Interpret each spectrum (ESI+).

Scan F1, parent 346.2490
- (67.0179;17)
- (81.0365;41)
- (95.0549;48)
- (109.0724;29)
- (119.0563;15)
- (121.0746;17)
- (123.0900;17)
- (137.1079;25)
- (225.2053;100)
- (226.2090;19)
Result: Small ions: 67.0179 C4H3O+. Eluted at 4.3 min.

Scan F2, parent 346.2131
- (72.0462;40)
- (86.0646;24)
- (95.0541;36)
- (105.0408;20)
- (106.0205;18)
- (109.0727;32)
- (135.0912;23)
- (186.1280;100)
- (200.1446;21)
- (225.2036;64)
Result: Ion formula probably C19H28N3O3+. Some main peaks are unassigned, so the spectrum may be mixed. Eluted at 4.3 min.

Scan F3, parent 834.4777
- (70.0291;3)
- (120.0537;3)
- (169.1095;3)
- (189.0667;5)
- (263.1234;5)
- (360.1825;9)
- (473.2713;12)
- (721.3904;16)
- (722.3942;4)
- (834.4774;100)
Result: Small ions: 70.0291 C3H4NO+. Eluted at 4.0 min.

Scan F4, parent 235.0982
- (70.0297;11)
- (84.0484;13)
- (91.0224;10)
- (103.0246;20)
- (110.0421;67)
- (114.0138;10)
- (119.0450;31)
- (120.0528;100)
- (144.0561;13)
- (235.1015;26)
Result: Not annotated. Eluted at 1.1 min.

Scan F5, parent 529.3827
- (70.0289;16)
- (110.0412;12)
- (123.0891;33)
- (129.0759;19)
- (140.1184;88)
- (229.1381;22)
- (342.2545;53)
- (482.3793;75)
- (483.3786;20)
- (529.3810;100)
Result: Small ions: 140.1184 C7H14N3+, 70.0289 C3H4NO+. Eluted at 4.2 min.

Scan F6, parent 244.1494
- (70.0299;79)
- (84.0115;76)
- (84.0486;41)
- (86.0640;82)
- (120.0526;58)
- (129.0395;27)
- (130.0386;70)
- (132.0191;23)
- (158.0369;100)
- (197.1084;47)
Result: No confident match or formula. Eluted at 0.9 min.

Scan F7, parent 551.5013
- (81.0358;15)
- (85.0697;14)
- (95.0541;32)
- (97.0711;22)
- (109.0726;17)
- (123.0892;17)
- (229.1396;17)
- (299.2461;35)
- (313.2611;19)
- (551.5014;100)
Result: No confident match or formula. Eluted at 7.5 min.

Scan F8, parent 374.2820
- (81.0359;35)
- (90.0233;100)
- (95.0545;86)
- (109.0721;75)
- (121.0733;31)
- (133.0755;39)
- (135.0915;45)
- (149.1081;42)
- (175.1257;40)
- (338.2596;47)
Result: Precursor loses 2 H2O to 338.2596. Small ions: 135.0915 C8H11N2+, 133.0755 C8H9N2+. Eluted at 3.9 min.

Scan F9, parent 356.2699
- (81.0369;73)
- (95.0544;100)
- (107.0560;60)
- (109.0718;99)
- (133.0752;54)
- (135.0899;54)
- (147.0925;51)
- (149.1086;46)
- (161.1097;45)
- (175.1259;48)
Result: Unassigned. Eluted at 3.9 min.

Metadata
Study organism: Skin microbe isolates
Mass spectrometer: impact HD
Study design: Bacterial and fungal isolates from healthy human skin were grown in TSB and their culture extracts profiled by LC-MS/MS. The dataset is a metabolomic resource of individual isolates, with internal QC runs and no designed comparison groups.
Setting: human skin isolate
Extract: SPE HLB, 100% MeOH elution
Medium: TSB
Material: culture extract of skin isolate
Dataset: Human Skin Microbiome Isolates
